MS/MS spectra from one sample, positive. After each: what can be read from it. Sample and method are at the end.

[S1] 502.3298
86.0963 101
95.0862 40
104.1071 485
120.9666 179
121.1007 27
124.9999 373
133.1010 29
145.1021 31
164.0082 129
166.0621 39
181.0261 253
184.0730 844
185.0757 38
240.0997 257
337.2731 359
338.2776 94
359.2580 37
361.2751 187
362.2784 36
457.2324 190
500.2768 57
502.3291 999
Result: Tentatively the lipid LPC O-18:4 (C26H48NO6P, [M+H]+). Retention time: 6.7 min.
Assigned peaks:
- 502.3291 = C26H49NO6P+ precursor
- 361.2751 = C23H37O3+
- 359.2580 = C23H35O3+
- 337.2731 = C21H37O3+
- 240.0997 = C8H19NO5P+
- 181.0261 = C5H10O5P+
- 166.0621 = C5H13NO3P+
- 124.9999 = C2H6O4P+
- 104.1071 = C5H14NO+
- 95.0862 = C7H11+
- 86.0963 = C5H12N+

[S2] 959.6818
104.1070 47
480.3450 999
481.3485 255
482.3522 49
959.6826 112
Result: Best ion formula, uncertain: C48H101N2O12P2+. Retention time: 7.2 min.
Assigned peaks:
- 959.6826 = C48H101N2O12P2+ precursor
- 104.1070 = C5H14NO+

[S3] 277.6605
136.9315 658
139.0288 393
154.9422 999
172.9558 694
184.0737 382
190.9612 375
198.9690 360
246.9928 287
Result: Reads as inorganic or metal-containing ion. Retention time: 7.3 min.

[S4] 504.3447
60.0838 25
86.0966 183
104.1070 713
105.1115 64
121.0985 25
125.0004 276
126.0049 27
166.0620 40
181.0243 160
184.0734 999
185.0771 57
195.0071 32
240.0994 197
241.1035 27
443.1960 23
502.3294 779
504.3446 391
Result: Tentatively the lipid LPC O-18:3 (C26H50NO6P, [M+H]+). Retention time: 6.6 min.
Assigned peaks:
- 504.3446 = C26H51NO6P+ precursor
- 240.0994 = C8H19NO5P+
- 166.0620 = C5H13NO3P+
- 125.0004 = C2H6O4P+
- 104.1070 = C5H14NO+
- 86.0966 = C5H12N+

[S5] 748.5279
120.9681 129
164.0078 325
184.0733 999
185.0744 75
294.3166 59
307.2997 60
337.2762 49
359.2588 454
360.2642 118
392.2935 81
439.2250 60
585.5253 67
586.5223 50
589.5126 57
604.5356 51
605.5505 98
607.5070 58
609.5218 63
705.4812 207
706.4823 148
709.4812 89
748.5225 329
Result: Best ion formula, uncertain: C43H75NO7P+. Retention time: 10.4 min.
Assigned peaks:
- 748.5225 = C43H75NO7P+ precursor
- 706.4823 = C40H69NO7P+
- 609.5218 = C41H69O3+
- 605.5505 = C39H73O4+
- 586.5223 = C38H68NO3+
- 585.5253 = C39H69O3+
- 439.2250 = C23H36O6P+
- 359.2588 = C23H35O3+
- 307.2997 = C21H39O+
- 294.3166 = C20H40N+
- 120.9681 = C2H2O4P+

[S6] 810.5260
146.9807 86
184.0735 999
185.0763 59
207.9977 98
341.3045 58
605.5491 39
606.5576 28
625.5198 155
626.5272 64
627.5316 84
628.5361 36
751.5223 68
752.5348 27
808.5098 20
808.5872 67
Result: Likely formula C44H76NO10P ([M+H]+, ion C44H77NO10P+). Class: Glycerophospholipids. Retention time: 10.2 min.
Assigned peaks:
- 627.5316 = C41H71O4+
- 626.5272 = C37H73NO4P+
- 341.3045 = C21H41O3+

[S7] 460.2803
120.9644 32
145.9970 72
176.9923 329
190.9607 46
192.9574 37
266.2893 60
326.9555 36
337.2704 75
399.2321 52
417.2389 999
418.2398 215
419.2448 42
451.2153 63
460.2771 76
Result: Tentatively the lipid LPE O-16:1 (C21H44NO6P, [M+Na]+). Retention time: 7.2 min.
Assigned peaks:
- 460.2771 = C21H44NNaO6P+ precursor
- 417.2389 = C19H39NaO6P+
- 337.2704 = C19H38NaO3+
- 176.9923 = C3H7NaO5P+
- 145.9970 = C2H6NNaO3P+

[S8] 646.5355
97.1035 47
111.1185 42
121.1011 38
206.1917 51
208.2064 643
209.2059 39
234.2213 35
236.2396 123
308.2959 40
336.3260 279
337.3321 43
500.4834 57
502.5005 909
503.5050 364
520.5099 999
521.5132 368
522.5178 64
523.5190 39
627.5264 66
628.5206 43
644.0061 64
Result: Reads as inorganic or metal-containing ion. This scan alone may not settle the call. Retention time: 8.4 min.

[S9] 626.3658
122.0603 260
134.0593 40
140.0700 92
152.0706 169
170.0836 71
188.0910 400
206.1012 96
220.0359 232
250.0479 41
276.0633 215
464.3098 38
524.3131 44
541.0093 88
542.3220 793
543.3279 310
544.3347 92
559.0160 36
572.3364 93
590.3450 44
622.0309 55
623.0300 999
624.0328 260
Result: Small ions: 152.0706 C8H10NO2+, 122.0603 C7H8NO+. Retention time: 7.2 min.

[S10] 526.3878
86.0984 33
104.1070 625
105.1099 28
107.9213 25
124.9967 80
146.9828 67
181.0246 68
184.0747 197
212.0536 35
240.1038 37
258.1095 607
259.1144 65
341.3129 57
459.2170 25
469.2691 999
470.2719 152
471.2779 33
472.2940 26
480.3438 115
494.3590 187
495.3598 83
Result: Likely formula C26H56NO7P ([M+H]+, ion C26H57NO7P+). Class: Glycerophospholipids. This scan alone may not settle the call. Retention time: 7.4 min.
Assigned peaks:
- 494.3590 = C25H53NO6P+
- 480.3438 = C24H51NO6P+
- 258.1095 = C8H21NO6P+
- 104.1070 = C5H14NO+
Chance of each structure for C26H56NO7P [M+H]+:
- 17% 1-O-(1-hydroxyoctadecyl)-glycero-3-phosphocholine, CCCCCCCCCCCCCCCCCC(O)OCC(O)COP(=O)([O-])OCC[N+](C)(C)C
- 12% CCCCCCCCCCCCCCCCC(OC)OCC(O)COP(=O)([O-])OCC[N+](C)(C)C (in silico)
- 71% something else

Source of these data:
Source given for the study: food metagenome
MS platform: maXis
Material: Horse
Food category: food_source_complex
Setting: solid material, frozen
Method: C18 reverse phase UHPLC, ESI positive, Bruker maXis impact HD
Extract: ethanol-water (19:1)
Study: GFOP - Food - Beverage - Data set 1
Tags: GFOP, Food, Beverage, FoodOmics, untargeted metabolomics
